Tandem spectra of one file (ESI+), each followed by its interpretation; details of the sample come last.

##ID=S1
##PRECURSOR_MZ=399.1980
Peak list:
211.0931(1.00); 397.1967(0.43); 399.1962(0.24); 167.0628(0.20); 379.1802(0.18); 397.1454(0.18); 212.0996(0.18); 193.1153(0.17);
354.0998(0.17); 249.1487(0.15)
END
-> Best ion formula, uncertain: C18H32NaO8+. This ion alone may not settle the call. Much of the strong signal is not assigned to this ion. Eluted at 187 s.

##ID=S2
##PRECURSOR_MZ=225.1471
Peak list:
225.1465(1.00) (C13H21O3+ (precursor)); 207.1354(0.64) (C13H19O2+ (H2O lost)); 137.0881(0.16); 165.1292(0.09) (C11H17O+ (C2H4O2 lost)); 149.1018(0.07); 147.1160(0.06) (C11H15+ (C2H6O3 lost)); 191.1398(0.06); 208.1429(0.05);
209.1288(0.04); 83.0804(0.04)
END
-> Likely formula C13H20O3 ([M+H]+, ion C13H21O3+). This scan alone may not settle the call. Confidence 0.77. Eluted at 187 s.

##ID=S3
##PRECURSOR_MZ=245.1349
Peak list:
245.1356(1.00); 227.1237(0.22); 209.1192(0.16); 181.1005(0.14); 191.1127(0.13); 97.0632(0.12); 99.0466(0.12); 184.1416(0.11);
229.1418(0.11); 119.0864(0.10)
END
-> Best ion formula, uncertain: C12H21O5+. This scan alone may not settle the call. Eluted at 190 s.

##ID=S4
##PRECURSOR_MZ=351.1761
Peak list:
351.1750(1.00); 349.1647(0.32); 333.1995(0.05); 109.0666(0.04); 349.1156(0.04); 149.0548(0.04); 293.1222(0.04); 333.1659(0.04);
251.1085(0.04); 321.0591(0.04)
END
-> Losses from the precursor: H2O to 333.1659. Small ions: 109.0666 C7H9O+. Eluted at 192 s.

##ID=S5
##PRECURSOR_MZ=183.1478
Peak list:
183.1486(1.00) (C10H19N2O+ (precursor)); 156.1391(0.64) (C9H18NO+ (HCN lost)); 159.9696(0.07); 165.0872(0.06); 95.0530(0.05); 157.1365(0.05); 123.0788(0.05) (C8H11O+ (C2H8N2 lost)); 167.1019(0.04);
165.0516(0.03); 99.0748(0.03)
END
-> Likely formula C10H18N2O ([M+H]+, ion C10H19N2O+). This scan alone may not settle the call. Confidence 0.91. Eluted at 193 s.

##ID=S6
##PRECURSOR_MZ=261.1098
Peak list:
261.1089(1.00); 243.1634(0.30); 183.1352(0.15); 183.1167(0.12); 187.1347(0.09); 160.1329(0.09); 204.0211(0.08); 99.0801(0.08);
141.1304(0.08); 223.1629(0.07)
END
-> Ion formula C13H18NaO4+; adduct and structure open. This ion alone may not settle the call. Eluted at 194 s.

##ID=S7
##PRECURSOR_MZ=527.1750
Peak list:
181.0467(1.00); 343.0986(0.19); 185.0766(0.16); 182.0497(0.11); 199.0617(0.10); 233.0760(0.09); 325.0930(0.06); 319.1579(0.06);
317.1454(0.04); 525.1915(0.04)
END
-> Best ion formula, uncertain: C24H31O13+. This scan alone may not settle the call. Much of the strong signal is not assigned to this ion. Eluted at 197 s.

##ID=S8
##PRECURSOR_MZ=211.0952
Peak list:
149.0587(1.00) (C9H9O2+ from *CCOC(=O)c1ccccc1); 105.0335(0.45) (C7H5O+ benzoyl); 211.0939(0.11) (C11H15O4+ (precursor)); 150.0640(0.07)
END
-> Likely 2-(2-Hydroxyethoxy)ethyl benzoate, O=C(OCCOCCO)c1ccccc1 (C11H14O4, [M+H]+). Class: Benzene and substituted derivatives. Confidence 0.76. Eluted at 198 s.
Candidates for C11H14O4 [M+H]+, with the chance of each: 2-(2-Hydroxyethoxy)ethyl benzoate, O=C(OCCOCCO)c1ccccc1 0.76; something else 0.24

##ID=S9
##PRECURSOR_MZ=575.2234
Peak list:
365.1337(1.00) (C20H22NaO5+); 366.1386(0.27); 337.1008(0.12) (C18H18NaO5+); 233.0806(0.10); 365.1924(0.08); 261.0957(0.08); 267.1130(0.06); 181.0483(0.05);
305.1288(0.05); 364.1773(0.05)
END
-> Likely formula C31H36O9 ([M+Na]+, ion C31H36NaO9+). This scan alone may not settle the call. Confidence 0.74. Eluted at 199 s.

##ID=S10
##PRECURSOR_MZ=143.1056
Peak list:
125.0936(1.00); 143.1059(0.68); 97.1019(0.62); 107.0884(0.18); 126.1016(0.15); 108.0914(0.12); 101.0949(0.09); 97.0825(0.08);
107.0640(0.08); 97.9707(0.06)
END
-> Ion formula C8H15O2+; adduct and structure open. This scan alone may not settle the call. Eluted at 199 s.

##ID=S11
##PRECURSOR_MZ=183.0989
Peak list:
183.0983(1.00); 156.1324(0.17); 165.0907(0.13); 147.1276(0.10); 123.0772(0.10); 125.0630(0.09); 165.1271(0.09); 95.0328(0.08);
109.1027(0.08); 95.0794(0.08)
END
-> Ion formula C6H11N6O+; adduct and structure open. This scan alone may not settle the call. Eluted at 200 s.

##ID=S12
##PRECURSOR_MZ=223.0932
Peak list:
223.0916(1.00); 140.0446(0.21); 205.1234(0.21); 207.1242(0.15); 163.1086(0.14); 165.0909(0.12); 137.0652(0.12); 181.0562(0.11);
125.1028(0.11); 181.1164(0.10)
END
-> Best ion formula, uncertain: C10H16NaO4+. This ion alone may not settle the call. Eluted at 203 s.

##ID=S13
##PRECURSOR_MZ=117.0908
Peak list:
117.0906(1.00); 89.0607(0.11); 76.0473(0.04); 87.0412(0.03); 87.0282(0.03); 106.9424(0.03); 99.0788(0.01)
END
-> Ion formula C6H13O2+; adduct and structure open. This scan alone may not settle the call. Eluted at 204 s.

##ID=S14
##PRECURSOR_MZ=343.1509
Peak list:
163.0744(1.00) (C10H11O2+ (C10H12O3 lost)); 105.0323(0.27) (C7H5O+); 164.0801(0.15); 169.0819(0.10); 325.1591(0.07); 341.1120(0.06); 180.0758(0.06); 341.1804(0.05);
149.0080(0.04); 237.1537(0.04)
END
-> [M+H]+ of C20H22O5; best candidate, uncertain: Di(propylene glycol) dibenzoate, CC(COCC(C)OC(=O)c1ccccc1)OC(=O)c1ccccc1. Confidence 0.63. Eluted at 204 s.
Candidates for C20H22O5 [M+H]+, with the chance of each: Di(propylene glycol) dibenzoate, CC(COCC(C)OC(=O)c1ccccc1)OC(=O)c1ccccc1 0.63; 2-(2-benzoyloxypropoxy)propyl benzoate, CC(COC(=O)c1ccccc1)OCC(C)OC(=O)c1ccccc1 0.08; 3-(3-benzoyloxypropoxy)propyl benzoate, O=C(OCCCOCCCOC(=O)c1ccccc1)c1ccccc1 0.06; something else 0.23

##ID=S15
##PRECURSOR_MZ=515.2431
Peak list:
305.1358(1.00) (C17H21O5+); 191.1411(0.42) (C13H19O+); 211.1694(0.35) (C13H23O2+); 305.0948(0.25); 209.1525(0.24) (C13H21O2+); 306.1371(0.20); 303.1188(0.18); 497.2430(0.16) (C25H37O10+ (H2O lost));
233.0818(0.16) (C13H13O4+); 133.0866(0.15) (C6H13O3+)
END
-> Best ion formula, uncertain: C25H39O11+. This scan alone may not settle the call. Confidence 0.89. Eluted at 204 s.
Candidates for C25H38O11 [M+H]+, with the chance of each: CC1=CC(=O)CC(C)(C)C1C=CC(C)OC1OC(CO)C(O)C(OC(=O)CC(C)(O)CC(=O)O)C1O (in silico) 0.07; CC1=CC(=O)CC(C)(C)C1C=CC(C)OC1OC(COC(=O)CC(C)(O)CC(=O)O)C(O)C(O)C1O (in silico) 0.05; something else 0.88

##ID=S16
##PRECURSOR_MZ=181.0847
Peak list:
105.0344(1.00) (C7H5O+ (C3H8O2 lost)); 181.0840(0.70) (C10H13O3+ (precursor)); 163.0733(0.61) (C10H11O2+ (H2O lost)); 159.9724(0.33); 123.0422(0.23) (C7H7O2+ (C3H6O lost)); 165.0699(0.15); 121.0097(0.15); 156.1370(0.13);
104.9798(0.12); 123.0775(0.12)
END
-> Likely formula C10H12O3 ([M+H]+, ion C10H13O3+). Class: Benzene and substituted derivatives. This scan alone may not settle the call. Confidence 0.92. Eluted at 205 s.
Candidates for C10H12O3 [M+H]+, with the chance of each: 3-hydroxypropyl benzoate, O=C(OCCCO)c1ccccc1 0.38; 2-hydroxypropyl benzoate, CC(O)COC(=O)c1ccccc1 0.11; 2-phenyl-1,3-dioxan-2-ol, OC1(c2ccccc2)OCCCO1 0.05; something else 0.46

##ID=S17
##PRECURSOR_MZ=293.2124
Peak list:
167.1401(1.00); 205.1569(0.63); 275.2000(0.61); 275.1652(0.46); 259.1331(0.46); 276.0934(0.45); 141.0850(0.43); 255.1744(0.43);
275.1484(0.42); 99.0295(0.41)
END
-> Unknown. Eluted at 205 s.

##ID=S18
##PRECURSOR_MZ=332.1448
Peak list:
149.0591(1.00) (C9H9O2+ (C9H13NO3 lost)); 295.1893(0.17); 313.1897(0.12); 315.1604(0.10); 121.1009(0.09) (C9H13+); 149.1343(0.09) (C11H17+ (C7H5NO5 lost)); 176.1131(0.09); 215.0749(0.09);
99.0342(0.09); 150.0489(0.08)
END
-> Best ion formula, uncertain: C18H22NO5+. This scan alone may not settle the call. Confidence 0.77. Eluted at 206 s.

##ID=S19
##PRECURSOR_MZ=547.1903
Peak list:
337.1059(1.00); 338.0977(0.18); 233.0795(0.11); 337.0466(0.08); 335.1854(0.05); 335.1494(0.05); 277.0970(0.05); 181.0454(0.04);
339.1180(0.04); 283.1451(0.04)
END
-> Formula candidates: C26H31N2O11+ (score 0.09, explains 97%). Eluted at 206 s.

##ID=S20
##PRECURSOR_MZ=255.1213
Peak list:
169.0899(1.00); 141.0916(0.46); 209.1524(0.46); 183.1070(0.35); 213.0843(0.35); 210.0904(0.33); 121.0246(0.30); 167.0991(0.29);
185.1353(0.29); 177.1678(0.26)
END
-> Best ion formula, uncertain: C13H19O5+. This scan alone may not settle the call. Much of the strong signal is not assigned to this ion. Eluted at 207 s.

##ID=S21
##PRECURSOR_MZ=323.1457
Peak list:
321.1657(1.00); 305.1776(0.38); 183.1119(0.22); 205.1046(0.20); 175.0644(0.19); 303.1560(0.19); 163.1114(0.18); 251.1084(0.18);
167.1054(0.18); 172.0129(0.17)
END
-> Not annotated. Eluted at 208 s.

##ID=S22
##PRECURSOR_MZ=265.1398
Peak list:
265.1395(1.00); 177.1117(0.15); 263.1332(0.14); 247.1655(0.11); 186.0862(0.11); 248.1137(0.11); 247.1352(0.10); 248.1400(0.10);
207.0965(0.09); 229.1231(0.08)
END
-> Losses from the precursor: NH3 to 248.1137. Eluted at 208 s.

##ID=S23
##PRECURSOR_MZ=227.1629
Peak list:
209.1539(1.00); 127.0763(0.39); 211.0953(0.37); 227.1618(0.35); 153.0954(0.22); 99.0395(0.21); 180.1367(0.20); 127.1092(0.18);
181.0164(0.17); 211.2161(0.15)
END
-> Best ion formula, uncertain: C13H23O3+. Eluted at 208 s.

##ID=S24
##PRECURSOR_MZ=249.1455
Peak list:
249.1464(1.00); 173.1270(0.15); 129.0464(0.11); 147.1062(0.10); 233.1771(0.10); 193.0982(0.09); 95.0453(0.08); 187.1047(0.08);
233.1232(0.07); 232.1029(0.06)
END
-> Best ion formula, uncertain: C13H22NaO3+. This ion alone may not settle the call. Eluted at 210 s.

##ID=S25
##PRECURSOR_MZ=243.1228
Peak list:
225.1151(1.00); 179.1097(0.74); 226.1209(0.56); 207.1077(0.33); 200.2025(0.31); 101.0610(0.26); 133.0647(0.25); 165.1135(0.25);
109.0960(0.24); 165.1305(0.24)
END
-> Best ion formula, uncertain: C12H19O5+. This scan alone may not settle the call. Much of the strong signal is not assigned to this ion. Eluted at 210 s.

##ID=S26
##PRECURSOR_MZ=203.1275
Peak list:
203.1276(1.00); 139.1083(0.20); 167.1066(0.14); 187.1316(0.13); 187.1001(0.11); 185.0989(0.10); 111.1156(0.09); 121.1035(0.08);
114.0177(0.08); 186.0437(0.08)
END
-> Likely formula C10H18O4 ([M+H]+, ion C10H19O4+). Eluted at 211 s.

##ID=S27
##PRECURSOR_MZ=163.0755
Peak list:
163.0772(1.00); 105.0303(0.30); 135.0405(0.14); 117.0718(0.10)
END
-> Ion formula C10H11O2+; adduct and structure open. This scan alone may not settle the call. Eluted at 212 s.

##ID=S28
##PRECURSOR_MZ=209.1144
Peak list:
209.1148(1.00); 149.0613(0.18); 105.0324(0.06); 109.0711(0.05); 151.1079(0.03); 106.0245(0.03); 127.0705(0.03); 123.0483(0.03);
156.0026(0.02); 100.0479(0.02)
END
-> Best ion formula, uncertain: C12H17O3+. This scan alone may not settle the call. Eluted at 212 s.

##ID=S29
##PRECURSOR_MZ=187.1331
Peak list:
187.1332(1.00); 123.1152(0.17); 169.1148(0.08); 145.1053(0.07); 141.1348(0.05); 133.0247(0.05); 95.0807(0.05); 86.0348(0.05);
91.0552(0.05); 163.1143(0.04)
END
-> Likely formula C10H18O3 ([M+H]+, ion C10H19O3+). Eluted at 212 s.

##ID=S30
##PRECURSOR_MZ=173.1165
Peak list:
95.0849(1.00) (C7H11+ (C2H6O3 lost)); 113.0952(0.72) (C7H13O+ (C2H4O2 lost)); 93.0702(0.30) (C7H9+ (C2H8O3 lost)); 137.0918(0.29); 173.1196(0.23); 155.1068(0.18) (C9H15O2+ (H2O lost)); 96.0892(0.16); 113.0631(0.14);
119.0864(0.12) (C9H11+ (3 H2O lost)); 109.1037(0.10)
END
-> Likely formula C9H16O3 ([M+H]+, ion C9H17O3+). This scan alone may not settle the call. Confidence 0.77. Eluted at 214 s.

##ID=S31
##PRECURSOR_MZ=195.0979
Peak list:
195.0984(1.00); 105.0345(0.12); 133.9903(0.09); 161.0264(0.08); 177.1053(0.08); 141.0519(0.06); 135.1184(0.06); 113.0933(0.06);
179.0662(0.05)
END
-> Best ion formula, uncertain: C9H16NaO3+. This ion alone may not settle the call. Eluted at 215 s.

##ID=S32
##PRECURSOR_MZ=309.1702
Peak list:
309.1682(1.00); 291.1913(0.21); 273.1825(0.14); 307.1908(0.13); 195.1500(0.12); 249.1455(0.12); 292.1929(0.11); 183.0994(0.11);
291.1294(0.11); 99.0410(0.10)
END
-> Best ion formula, uncertain: C17H25O5+. This spectrum alone may not be enough to confirm it. Eluted at 216 s.

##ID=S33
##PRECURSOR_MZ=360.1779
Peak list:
163.0763(1.00) (C10H11O2+ (C10H15NO3 lost)); 111.0785(0.25) (C7H11O+); 163.0513(0.24); 143.1046(0.17); 179.0495(0.17) (C13H7O+ (C7H19NO4 lost)); 185.0802(0.17) (C9H13O4+ (C11H13NO lost)); 221.1646(0.16); 165.0847(0.16);
95.0485(0.16) (C6H7O+); 305.1878(0.16)
END
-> Best ion formula, uncertain: C20H26NO5+. This scan alone may not settle the call. Confidence 0.74. Eluted at 218 s.
Candidates for C20H22O5 [M+NH4]+, with the chance of each: Di(propylene glycol) dibenzoate, CC(COCC(C)OC(=O)c1ccccc1)OC(=O)c1ccccc1 0.14; 2-(2-benzoyloxypropoxy)propyl benzoate, CC(COC(=O)c1ccccc1)OCC(C)OC(=O)c1ccccc1 0.03; something else 0.83

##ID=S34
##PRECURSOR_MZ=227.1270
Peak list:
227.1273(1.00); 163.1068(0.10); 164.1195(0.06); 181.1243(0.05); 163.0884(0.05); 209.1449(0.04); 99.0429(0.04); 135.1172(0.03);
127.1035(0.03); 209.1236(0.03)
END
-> Best ion formula, uncertain: C12H19O4+. Eluted at 219 s.

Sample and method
Source given for the study: environmental samples
Instrument: maXis
Sample: setting: temperate forest facility; method: reverse phase C18, positive ESI, maXis II; material: soil swab near human cadaver; treatment: cadaver decomposition
Data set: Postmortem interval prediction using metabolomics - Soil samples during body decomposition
